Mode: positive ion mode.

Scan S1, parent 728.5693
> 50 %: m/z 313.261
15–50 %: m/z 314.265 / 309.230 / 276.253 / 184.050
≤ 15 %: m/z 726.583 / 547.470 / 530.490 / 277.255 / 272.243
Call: Tentatively the lipid HexCer 35:2;O3 (C41H77NO9, [M+H]+). Elutes at 555 s.
Assigned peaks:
m/z 309.230 C18H31NO3+•
m/z 276.253 C15H34NO3+

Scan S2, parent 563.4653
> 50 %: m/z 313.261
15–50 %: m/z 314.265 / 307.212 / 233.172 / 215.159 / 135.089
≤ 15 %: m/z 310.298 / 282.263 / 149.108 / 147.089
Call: Small ions: 149.108 C9H13N2+. Tentative formulas, best first: C30H63N2O7+ (51% of fragment height). Elutes at 574 s.

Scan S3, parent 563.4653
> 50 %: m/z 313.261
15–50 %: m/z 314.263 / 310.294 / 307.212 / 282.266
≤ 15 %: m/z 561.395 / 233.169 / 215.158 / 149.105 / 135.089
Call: Tentative formulas, best first: C30H63N2O7+ (44% of fragment height). Elutes at 531 s.

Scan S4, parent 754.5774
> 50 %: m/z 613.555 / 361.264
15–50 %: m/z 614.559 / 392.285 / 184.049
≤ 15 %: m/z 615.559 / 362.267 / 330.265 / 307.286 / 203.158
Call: Tentative composition C43H81NO7P+. Elutes at 508 s.
Assigned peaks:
m/z 613.555 C41H73O3+ (C2H8NO4P lost)
m/z 330.265 C18H36NO4+

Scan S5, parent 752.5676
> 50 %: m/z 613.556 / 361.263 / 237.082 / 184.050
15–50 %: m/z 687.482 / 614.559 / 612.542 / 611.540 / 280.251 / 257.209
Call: Tentative composition C43H78NO9+. Another ion of the same compound would help confirm this. Elutes at 563 s.

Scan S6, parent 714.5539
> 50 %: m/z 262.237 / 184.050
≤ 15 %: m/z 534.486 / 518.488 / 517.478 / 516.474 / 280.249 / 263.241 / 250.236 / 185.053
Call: Tentative composition C40H76NO9+. Elutes at 542 s.

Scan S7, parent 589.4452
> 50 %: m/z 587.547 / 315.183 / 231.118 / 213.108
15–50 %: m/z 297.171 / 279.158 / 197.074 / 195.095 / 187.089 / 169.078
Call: Unknown. Elutes at 518 s.

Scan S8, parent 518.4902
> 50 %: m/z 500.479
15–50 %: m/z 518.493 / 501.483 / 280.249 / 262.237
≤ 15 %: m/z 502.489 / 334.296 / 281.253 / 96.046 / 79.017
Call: Neutral losses: H2O to 500.479. Small ions: 79.017 C5H3O+. Elutes at 538 s.

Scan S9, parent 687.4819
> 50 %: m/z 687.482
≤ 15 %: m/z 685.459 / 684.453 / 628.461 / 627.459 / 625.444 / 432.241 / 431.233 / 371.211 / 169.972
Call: Tentative composition C39H68NaO8+. Elutes at 544 s.

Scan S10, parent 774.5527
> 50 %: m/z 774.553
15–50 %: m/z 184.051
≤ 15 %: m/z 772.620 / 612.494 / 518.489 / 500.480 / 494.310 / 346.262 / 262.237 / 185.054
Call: Tentative composition C43H77NNaO9+. This scan alone may not settle the call. Elutes at 561 s.

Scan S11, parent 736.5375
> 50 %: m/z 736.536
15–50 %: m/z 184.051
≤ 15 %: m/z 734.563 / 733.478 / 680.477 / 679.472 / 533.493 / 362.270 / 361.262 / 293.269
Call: Tentative composition C40H75NNaO9+. Another ion of the same compound would help confirm this. Elutes at 542 s.

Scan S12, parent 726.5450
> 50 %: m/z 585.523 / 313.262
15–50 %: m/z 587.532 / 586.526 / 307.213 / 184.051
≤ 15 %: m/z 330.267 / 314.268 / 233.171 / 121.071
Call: Likely formula C41H76NO7P ([M+H]+, ion C41H77NO7P+). Likely class: Glycerophospholipids. This scan alone may not settle the call. Elutes at 520 s.
Assigned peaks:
m/z 585.523 C39H69O3+ (C2H8NO4P lost)
m/z 314.268 C18H36NO3+
m/z 307.213 C18H29NO3+•
m/z 184.051 C12H8O2+•

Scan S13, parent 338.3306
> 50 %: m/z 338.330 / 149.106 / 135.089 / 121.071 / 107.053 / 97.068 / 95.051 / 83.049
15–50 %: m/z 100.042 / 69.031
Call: Small ions: 83.049 C5H7O+. Elutes at 524 s.

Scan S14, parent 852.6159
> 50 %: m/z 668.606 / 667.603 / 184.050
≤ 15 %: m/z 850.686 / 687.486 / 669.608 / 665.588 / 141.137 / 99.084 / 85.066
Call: Tentative composition C48H87NO9P+. Elutes at 534 s.
Assigned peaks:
m/z 667.603 C45H79O3+ (C3H8NO6P lost)
m/z 665.588 C45H77O3+ (C3H10NO6P lost)
m/z 85.066 C5H9O+

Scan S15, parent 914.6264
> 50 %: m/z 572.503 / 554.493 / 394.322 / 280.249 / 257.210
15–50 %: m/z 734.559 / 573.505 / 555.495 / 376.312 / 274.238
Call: Neutral losses: C6H12O6 to 734.559. Elutes at 524 s.

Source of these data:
Source: Sarcophyton trocheliophorum
Mass spectrometer: maXis
Preparation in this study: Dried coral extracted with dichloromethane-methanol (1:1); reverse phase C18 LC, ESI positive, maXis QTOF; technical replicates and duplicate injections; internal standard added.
Setting: Turtle Cove
Material: soft coral crude extract
Extract: dichloromethane-methanol (1:1)
Method: C18 reverse phase, ESI positive, maXis
Latitude and longitude as deposited: 7.08 N, 134.26 E
Dataset: Sarcophyton coral samples from Palau
Keywords: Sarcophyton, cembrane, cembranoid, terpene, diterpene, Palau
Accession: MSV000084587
